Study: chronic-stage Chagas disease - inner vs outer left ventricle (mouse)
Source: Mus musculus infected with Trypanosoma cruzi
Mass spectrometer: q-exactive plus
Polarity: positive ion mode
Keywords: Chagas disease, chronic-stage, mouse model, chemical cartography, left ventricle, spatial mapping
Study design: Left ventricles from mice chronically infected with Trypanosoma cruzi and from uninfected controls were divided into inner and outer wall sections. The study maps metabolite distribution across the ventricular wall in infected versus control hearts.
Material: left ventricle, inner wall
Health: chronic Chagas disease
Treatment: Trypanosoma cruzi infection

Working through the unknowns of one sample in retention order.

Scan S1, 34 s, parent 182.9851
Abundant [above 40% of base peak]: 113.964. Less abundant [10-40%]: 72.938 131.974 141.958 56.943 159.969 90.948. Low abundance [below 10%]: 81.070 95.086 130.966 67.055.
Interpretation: Reads as inorganic or metal-containing ion.

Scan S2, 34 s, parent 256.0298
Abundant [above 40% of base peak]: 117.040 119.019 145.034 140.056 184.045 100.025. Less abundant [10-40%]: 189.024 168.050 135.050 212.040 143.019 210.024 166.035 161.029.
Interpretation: Mass differences fit CO2 to 212.040, CH2O2 to 210.024. No confident formula. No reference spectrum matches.

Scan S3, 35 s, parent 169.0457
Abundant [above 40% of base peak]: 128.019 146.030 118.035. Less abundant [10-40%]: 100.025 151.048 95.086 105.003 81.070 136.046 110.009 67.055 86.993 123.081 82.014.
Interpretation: Reads as magnesium adduct ion (MgC5H9N2O3+).

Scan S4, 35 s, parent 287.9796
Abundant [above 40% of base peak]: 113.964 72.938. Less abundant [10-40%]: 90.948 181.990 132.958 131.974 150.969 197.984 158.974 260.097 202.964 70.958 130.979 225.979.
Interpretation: Reads as inorganic or metal-containing ion.

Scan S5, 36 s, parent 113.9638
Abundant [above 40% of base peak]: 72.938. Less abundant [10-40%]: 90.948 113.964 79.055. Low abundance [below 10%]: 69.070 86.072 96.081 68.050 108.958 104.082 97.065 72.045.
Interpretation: Reads as iron adduct ion (FeC2H4NO+).

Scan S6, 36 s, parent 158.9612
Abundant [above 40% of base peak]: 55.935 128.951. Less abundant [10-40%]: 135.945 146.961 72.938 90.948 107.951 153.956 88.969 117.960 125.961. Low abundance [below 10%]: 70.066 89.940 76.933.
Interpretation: Reads as inorganic or metal-containing ion.

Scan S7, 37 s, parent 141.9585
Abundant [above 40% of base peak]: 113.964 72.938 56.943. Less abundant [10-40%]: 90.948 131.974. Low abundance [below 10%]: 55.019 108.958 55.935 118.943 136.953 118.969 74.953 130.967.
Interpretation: Reads as inorganic or metal-containing ion.

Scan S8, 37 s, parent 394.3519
Abundant [above 40% of base peak]: 200.237 [C13H30N+] 195.122 [C8H19O5+]. Less abundant [10-40%]: 89.060 133.086. Low abundance [below 10%]: 57.071 [C4H9+] 76.022 247.074 71.086 84.045.
Interpretation: Ion formula probably C21H48NO5+.

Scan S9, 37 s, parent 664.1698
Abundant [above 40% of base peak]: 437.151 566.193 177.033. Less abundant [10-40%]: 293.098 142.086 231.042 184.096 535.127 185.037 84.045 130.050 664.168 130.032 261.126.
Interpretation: Mass differences fit H3PO4 to 566.193, C5H7NO3 to 535.127. Low-mass fragments fit 130.050 C5H8NO3+, 84.045 C4H6NO+. No confident formula. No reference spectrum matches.

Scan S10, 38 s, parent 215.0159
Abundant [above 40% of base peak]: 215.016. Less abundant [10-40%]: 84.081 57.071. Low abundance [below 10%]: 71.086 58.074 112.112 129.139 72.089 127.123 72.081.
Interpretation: No confident formula. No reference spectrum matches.

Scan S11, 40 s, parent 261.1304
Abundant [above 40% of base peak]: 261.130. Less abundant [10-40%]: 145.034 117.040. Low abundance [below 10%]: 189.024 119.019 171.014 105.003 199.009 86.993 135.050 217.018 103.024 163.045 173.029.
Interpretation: Ion formula C10H22NaO6+; adduct and structure open. This ion alone may not settle the call.

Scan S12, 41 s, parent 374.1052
Abundant [above 40% of base peak]: 374.105 [C13H21NNaO10+ precursor] 356.094 [C13H19NNaO9+ (H2O lost)]. Less abundant [10-40%]: 296.074 [C11H15NNaO7+ (C2H6O3 lost)] 218.976 [C4H4NaO9+] 314.082. Low abundance [below 10%]: 199.951 120.080 [C8H10N+] 169.984 79.970 76.105.
Interpretation: Tentatively N-Acetyl-9-O-acetylneuraminic acid, CC(=O)NC1C(O)CC(O)(C(=O)O)OC1C(O)C(O)COC(C)=O or a related isomer (C13H21NO10, [M+Na]+).
Possible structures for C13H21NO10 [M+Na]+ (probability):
N-Acetyl-9-O-acetylneuraminic acid, CC(=O)NC1C(O)CC(O)(C(=O)O)OC1C(O)C(O)COC(C)=O: 37%
7-O-Acetyl-N-acetylneuraminic acid, CC(=O)NC1C(O)CC(O)(C(=O)O)OC1C(OC(C)=O)C(O)CO: 14%
CC(=O)NC1C(O)CC(O)(C(=O)O)OC1C(O)C(CO)OC(C)=O: 6%
other: 43%

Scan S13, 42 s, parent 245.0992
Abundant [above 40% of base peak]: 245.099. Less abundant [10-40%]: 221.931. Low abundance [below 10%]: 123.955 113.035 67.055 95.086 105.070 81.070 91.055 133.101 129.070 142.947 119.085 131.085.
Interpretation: Ion formula probably C9H18NaO6+. This ion alone may not settle the call.

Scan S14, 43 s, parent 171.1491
Abundant [above 40% of base peak]: 72.045 [C3H6NO+ (C6H13N lost)] 171.149 [C9H19N2O+ precursor] 89.071 [C3H9N2O+ (C6H10 lost)]. Less abundant [10-40%]: 55.055 [C4H7+] 83.086 [C6H11+ (C3H8N2O lost)] 130.017 69.070 [C5H9+]. Low abundance [below 10%]: 148.027 107.086 [C8H11+ (CH8N2O lost)] 88.953 116.966 108.961 97.065 [C6H9O+ (C3H10N2 lost)] 142.981.
Interpretation: C9H19N2O+; most likely C9H18N2O as [M+H]+. No structure assigned.
Possible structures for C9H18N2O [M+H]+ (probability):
3-Cyclohexyl-1,1-dimethylurea, CN(C)C(=O)NC1CCCCC1: 46%
other: 54%

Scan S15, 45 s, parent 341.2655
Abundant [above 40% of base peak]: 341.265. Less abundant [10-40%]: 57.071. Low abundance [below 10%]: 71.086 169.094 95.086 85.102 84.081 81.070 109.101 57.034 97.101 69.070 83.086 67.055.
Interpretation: Low-mass fragments fit 109.101 C8H13+, 97.101 C7H13+, 95.086 C7H11+, 85.102 C6H13+, 84.081 C5H10N+, 83.086 C6H11+, 81.070 C6H9+, 71.086 C5H11+, 69.070 C5H9+, 67.055 C5H7+, 57.071 C4H9+, 57.034 C3H5O+. No confident formula. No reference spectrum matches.

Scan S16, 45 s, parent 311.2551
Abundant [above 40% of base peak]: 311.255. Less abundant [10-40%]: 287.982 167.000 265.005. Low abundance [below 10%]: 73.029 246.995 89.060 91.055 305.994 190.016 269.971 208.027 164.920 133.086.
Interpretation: Low-mass fragments fit 91.055 C7H7+, 89.060 C4H9O2+, 73.029 C3H5O2+. No confident formula. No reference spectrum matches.

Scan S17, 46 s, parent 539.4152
Abundant [above 40% of base peak]: 89.060 [C4H9O2+] 133.086. Less abundant [10-40%]: 177.112. Low abundance [below 10%]: 371.226 174.132 510.911 208.778 475.828 66.052.
Interpretation: Tentatively Octaethylene glycol monododecyl ether, CCCCCCCCCCCCOCCOCCOCCOCCOCCOCCOCCOCCO or a related isomer (C28H58O9, [M+H]+). Class: Organooxygen compounds.
Possible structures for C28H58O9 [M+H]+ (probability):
Octaethylene glycol monododecyl ether, CCCCCCCCCCCCOCCOCCOCCOCCOCCOCCOCCOCCO: 46%
other: 54%

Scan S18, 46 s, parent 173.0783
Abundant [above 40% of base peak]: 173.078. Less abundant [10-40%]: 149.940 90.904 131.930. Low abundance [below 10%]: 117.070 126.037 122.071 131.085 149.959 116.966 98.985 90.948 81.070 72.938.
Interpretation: Ion formula C6H14NaO4+; adduct and structure open. This ion alone may not settle the call.

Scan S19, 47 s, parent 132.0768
Abundant [above 40% of base peak]: 90.055 [C3H8NO2+ (CH2N2 lost)] 132.077 [C4H10N3O2+ precursor]. Less abundant [10-40%]: 86.097. Low abundance [below 10%]: 87.056 [C3H7N2O+ (CH3NO lost)] 114.066.
Interpretation: Likely Creatine, CN(CC(=O)O)C(=N)N (C4H9N3O2, [M+H]+). Class: Carboxylic acids and derivatives.
Possible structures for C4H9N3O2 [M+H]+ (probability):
Creatine, CN(CC(=O)O)C(=N)N: 88%
other: 12%

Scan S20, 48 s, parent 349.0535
Abundant [above 40% of base peak]: 137.046 [C5H5N4O+]. Less abundant [10-40%]: 97.029 [C5H5O2+]. Low abundance [below 10%]: 136.062 [C4H10NO4+].
Interpretation: Tentatively Inosine-5'-monophosphate, O=c1nc[nH]c2c1ncn2C1OC(COP(=O)(O)O)C(O)C1O (C10H13N4O8P, [M+H]+). Class: Purine nucleotides.
Possible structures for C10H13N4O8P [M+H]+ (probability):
Inosine-5'-monophosphate, O=c1nc[nH]c2c1ncn2C1OC(COP(=O)(O)O)C(O)C1O: 68%
other: 32%

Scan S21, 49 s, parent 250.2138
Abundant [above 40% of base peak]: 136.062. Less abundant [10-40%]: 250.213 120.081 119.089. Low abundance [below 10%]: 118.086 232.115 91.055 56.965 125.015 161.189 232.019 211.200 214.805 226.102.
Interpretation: Ion formula C14H29NNaO+; adduct and structure open. This ion alone may not settle the call. Some main peaks are unassigned, so the spectrum may be mixed.

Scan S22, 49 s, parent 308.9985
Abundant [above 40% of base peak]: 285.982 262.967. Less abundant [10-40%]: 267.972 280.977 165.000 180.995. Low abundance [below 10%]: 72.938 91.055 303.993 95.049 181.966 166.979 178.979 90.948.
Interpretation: Reads as inorganic or metal-containing ion.

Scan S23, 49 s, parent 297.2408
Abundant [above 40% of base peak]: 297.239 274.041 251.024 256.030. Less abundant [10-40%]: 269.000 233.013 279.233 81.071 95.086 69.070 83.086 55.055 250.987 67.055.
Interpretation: Low-mass fragments fit 95.086 C7H11+, 83.086 C6H11+, 81.071 C6H9+, 69.070 C5H9+, 67.055 C5H7+, 55.055 C4H7+. No confident formula. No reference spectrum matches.

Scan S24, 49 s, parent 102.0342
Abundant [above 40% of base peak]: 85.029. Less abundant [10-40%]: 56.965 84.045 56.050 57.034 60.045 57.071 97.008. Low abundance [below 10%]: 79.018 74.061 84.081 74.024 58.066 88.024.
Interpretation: No confident formula. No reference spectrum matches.

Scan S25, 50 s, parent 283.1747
Abundant [above 40% of base peak]: 89.060 [C4H9O2+] 133.086. Less abundant [10-40%]: 69.070 [C5H9+] 57.071 [C4H9+] 81.070 [C6H9+] 83.086 [C6H11+]. Low abundance [below 10%]: 55.055 [C4H7+] 177.112 71.086 [C5H11+] 95.086 [C7H11+] 283.174 [C12H27O7+ precursor] 97.101 [C7H13+] 107.086 [C8H11+] 265.007.
Interpretation: Tentatively Hexaethylene glycol, OCCOCCOCCOCCOCCOCCO (C12H26O7, [M+H]+). Class: Organooxygen compounds.
Possible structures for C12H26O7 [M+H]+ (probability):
Hexaethylene glycol, OCCOCCOCCOCCOCCOCCO: 69%
other: 31%

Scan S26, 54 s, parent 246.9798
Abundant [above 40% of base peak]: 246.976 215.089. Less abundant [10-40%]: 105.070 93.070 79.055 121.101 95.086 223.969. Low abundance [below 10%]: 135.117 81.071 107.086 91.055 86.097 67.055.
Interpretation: No confident formula. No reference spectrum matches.

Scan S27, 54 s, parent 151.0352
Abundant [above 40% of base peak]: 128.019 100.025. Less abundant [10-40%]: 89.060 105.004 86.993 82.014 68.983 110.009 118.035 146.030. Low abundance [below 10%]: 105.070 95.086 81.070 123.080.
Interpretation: Reads as magnesium adduct ion (MgC5H7N2O2+).

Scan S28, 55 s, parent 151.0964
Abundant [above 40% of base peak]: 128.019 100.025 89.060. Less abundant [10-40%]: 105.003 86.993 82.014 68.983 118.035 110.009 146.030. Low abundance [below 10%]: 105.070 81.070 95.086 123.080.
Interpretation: Ion formula C6H15O4+; adduct and structure open. Some main peaks are unassigned, so the spectrum may be mixed.

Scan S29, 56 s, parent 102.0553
Abundant [above 40% of base peak]: 85.029 [C4H5O2+ (NH3 lost)]. Less abundant [10-40%]: 102.055 [C4H8NO2+ precursor] 84.045 [C4H6NO+ (H2O lost)] 56.050 [C3H6N+ (CH2O2 lost)] 57.071 56.965 57.034 [C3H5O+ (CH3NO lost)] 60.045 [C2H6NO+ (C2H2O lost)]. Low abundance [below 10%]: 74.061 [C3H8NO+ (CO lost)] 97.008 84.081 74.024 [C2H4NO2+ (C2H4 lost)] 58.066 [C3H8N+ (CO2 lost)] 79.018.
Interpretation: C4H8NO2+; most likely C4H7NO2 as [M+H]+. No structure assigned.
Possible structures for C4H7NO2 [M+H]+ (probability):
Acetoacetamide, CC(=O)CC(N)=O: 33%
other: 67%
